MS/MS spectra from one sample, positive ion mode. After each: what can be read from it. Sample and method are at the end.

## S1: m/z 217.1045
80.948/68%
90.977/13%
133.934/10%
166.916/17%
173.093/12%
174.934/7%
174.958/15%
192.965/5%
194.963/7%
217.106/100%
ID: Likely inorganic or metal-containing ion. A better scan would help confirm this. Estimated probability 0.78. Eluted at 771 s.

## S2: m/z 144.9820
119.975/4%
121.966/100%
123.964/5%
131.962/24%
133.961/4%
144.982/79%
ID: Likely inorganic or metal-containing ion. Estimated probability 0.80. Eluted at 774 s.

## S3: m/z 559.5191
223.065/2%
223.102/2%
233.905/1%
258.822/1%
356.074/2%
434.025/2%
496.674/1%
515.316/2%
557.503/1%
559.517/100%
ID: Ion formula C34H68N2NaO2+; adduct and structure open. This ion alone may not settle the call. Eluted at 774 s.

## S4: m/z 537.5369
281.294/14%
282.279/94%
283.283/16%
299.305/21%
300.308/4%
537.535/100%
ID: Peaks explained: 299.305 C18H39N2O+, 282.279 C18H36NO+, 281.294 C18H37N2+. [M+H]+ of C34H68N2O2; a weak lead is N-[2-(hexadecanoylamino)ethyl]hexadecanamide, CCCCCCCCCCCCCCCC(=O)NCCNC(=O)CCCCCCCCCCCCCCC or something close to it. Likely class: Fatty Acyls. Estimated probability 0.68. Eluted at 779 s.
Possible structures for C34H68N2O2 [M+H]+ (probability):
  68% N-[2-(hexadecanoylamino)ethyl]hexadecanamide, CCCCCCCCCCCCCCCC(=O)NCCNC(=O)CCCCCCCCCCCCCCC
  32% none of these

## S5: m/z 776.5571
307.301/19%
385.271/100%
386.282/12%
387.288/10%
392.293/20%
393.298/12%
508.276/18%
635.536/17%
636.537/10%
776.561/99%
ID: Precursor loses C2H8NO4P to 635.536. Assigned ions: 393.298 C24H41O4+, 387.288 C25H39O3+. Likely formula C45H78NO7P ([M+H]+, ion C45H79NO7P+). Estimated probability 0.99. Eluted at 782 s.

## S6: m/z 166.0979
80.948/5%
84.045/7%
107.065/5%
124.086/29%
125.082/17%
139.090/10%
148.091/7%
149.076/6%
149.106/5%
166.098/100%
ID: Ion formula probably C8H12N3O+. A better scan would help confirm this. Eluted at 782 s.

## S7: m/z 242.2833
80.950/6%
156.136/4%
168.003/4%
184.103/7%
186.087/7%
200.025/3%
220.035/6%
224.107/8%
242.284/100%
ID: Ion formula probably C16H36N+. Eluted at 786 s.

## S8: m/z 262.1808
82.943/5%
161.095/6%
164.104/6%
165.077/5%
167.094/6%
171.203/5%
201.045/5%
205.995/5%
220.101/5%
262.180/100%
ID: Ion formula probably C16H24NO2+. A better scan would help confirm this. Eluted at 788 s.

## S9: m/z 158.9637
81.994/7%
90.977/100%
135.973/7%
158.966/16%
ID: Likely inorganic or metal-containing ion. A better scan would help confirm this. Estimated probability 0.66. Eluted at 799 s.

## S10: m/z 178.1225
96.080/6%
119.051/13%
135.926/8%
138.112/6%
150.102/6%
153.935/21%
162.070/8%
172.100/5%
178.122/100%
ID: Ion formula probably C11H16NO+. Eluted at 799 s.

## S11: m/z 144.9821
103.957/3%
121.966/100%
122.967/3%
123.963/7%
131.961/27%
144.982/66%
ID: Likely inorganic or metal-containing ion. Estimated probability 0.80. Eluted at 805 s.

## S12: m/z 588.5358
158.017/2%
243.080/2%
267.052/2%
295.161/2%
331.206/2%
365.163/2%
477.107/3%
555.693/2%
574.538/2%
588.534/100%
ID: Ion formula C36H71NNaO3+; adduct and structure open. This ion alone may not settle the call. Eluted at 807 s.

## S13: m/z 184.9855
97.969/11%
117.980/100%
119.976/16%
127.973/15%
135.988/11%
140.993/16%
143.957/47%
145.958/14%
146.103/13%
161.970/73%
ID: Likely inorganic or metal-containing ion. Estimated probability 0.80. Eluted at 807 s.

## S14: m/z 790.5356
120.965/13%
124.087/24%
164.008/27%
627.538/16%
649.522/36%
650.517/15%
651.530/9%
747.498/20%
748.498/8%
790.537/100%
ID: Fragments: 650.517 C37H74NNaO4P+, 164.008 C2H8NNaO4P+. Ion formula probably C43H78NNaO8P+. Eluted at 808 s.

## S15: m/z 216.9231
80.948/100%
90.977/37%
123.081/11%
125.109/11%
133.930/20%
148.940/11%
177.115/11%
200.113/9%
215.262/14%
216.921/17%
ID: Probably not a sample metabolite as such: salt cluster ion, C2H2O4ClNa4+. Estimated probability 0.97. Eluted at 809 s.

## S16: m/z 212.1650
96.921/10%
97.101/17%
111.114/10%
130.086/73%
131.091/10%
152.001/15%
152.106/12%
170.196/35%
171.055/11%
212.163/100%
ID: Assigned ions: 152.106 C9H14NO+, 130.086 C6H12NO2+, 97.101 C7H13+. Likely formula C12H21NO2 ([M+H]+, ion C12H22NO2+). Eluted at 810 s.

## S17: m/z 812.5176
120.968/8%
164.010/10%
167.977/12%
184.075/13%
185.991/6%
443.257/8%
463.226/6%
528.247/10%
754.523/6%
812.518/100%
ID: Ion formula probably C45H76NNaO8P+. This ion alone may not settle the call. Eluted at 811 s.

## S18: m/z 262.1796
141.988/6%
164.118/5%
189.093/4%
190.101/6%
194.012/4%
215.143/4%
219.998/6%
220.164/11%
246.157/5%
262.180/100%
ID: Ion formula probably C16H24NO2+. Eluted at 825 s.

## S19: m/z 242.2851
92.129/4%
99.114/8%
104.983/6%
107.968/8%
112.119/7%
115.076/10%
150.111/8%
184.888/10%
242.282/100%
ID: Ion formula C16H36N+; adduct and structure open. A better scan would help confirm this. Eluted at 826 s.

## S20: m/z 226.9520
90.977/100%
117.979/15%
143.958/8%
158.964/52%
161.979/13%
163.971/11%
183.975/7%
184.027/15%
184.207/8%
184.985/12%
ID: Likely inorganic or metal-containing ion. Estimated probability 0.80. Eluted at 829 s.

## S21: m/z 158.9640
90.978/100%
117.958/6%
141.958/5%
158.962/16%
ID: Probably not a sample metabolite as such: salt cluster ion, C2H2O4Na3+. A better scan would help confirm this. Estimated probability 0.84. Eluted at 829 s.

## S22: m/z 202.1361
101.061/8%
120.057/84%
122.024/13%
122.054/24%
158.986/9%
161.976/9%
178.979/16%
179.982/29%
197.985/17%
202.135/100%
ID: Ion formula probably C11H21ClN+. A better scan would help confirm this. Eluted at 831 s.

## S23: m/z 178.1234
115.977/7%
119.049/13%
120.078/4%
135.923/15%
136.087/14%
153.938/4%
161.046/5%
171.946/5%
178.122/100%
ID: Precursor loses C3H9N to 119.049. Ion formula probably C11H16NO+. A better scan would help confirm this. Eluted at 832 s.

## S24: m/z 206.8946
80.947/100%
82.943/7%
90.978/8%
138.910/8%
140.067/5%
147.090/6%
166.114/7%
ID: Probably not a sample metabolite as such: salt cluster ion, CHO2Cl2Na4+. Estimated probability 0.97. Eluted at 834 s.

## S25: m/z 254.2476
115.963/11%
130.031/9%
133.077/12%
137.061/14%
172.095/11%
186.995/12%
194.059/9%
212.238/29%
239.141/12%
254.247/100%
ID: Ion formula probably C16H32NO+. Eluted at 836 s.

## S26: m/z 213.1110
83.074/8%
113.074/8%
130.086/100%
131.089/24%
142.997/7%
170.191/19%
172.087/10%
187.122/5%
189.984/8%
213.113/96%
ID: No confident formula. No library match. Eluted at 837 s.

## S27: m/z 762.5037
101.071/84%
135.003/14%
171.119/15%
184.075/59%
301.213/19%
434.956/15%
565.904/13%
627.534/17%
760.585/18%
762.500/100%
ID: Ion formula probably C41H74NNaO8P+. This ion alone may not settle the call. Eluted at 840 s.

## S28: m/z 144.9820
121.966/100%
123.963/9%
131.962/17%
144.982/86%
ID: Likely inorganic or metal-containing ion. Estimated probability 0.80. Eluted at 841 s.

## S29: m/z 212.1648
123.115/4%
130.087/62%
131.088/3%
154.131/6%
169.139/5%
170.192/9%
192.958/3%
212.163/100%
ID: Ion formula C12H22NO2+; adduct and structure open. A better scan would help confirm this. Estimated probability 0.96. Eluted at 842 s.
Possible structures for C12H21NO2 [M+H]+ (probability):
  22% 1-cyclohexylpiperidine-2-carboxylic acid, O=C(O)C1CCCCN1C1CCCCC1
  18% 1-(cyclohexylamino)cyclopentane-1-carboxylic acid, O=C(O)C1(NC2CCCCC2)CCCC1
  4% cyclohexyl piperidine-2-carboxylate, O=C(OC1CCCCC1)C1CCCCN1
  56% none of these

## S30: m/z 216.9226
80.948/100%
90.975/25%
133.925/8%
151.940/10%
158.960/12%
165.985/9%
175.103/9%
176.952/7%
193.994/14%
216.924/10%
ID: Likely inorganic or metal-containing ion. Estimated probability 0.80. Eluted at 845 s.

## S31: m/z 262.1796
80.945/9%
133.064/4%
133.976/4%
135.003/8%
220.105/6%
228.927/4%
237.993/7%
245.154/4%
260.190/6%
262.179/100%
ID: Peaks explained: 245.154 C16H21O2+, 133.064 C9H9O+. Ion formula probably C16H24NO2+. Eluted at 857 s.

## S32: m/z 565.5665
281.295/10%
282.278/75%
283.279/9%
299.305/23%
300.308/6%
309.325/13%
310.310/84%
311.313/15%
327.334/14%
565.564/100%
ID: Main product ions: 327.334 C20H43N2O+, 310.310 C20H40NO+, 299.305 C18H39N2O+, 282.278 C18H36NO+. [M+H]+ of C36H72N2O2; a weak lead is N-[2-(hexadecanoylamino)ethyl]octadecanamide, CCCCCCCCCCCCCCCCCC(=O)NCCNC(=O)CCCCCCCCCCCCCCC or something close to it. Estimated probability 0.52. Eluted at 859 s.
Possible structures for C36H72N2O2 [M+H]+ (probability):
  42% N-[2-(hexadecanoylamino)ethyl]octadecanamide, CCCCCCCCCCCCCCCCCC(=O)NCCNC(=O)CCCCCCCCCCCCCCC
  58% none of these

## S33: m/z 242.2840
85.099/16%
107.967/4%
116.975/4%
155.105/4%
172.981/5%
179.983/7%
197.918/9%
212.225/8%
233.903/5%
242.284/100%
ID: Ion formula C16H36N+; adduct and structure open. Eluted at 861 s.

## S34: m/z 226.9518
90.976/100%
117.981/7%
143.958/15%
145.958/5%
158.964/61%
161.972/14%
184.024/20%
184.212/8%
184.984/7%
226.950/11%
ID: Likely inorganic or metal-containing ion. Estimated probability 0.80. Eluted at 864 s.

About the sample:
Acquired on: maXis
Run details: run type: pooled QC
Title: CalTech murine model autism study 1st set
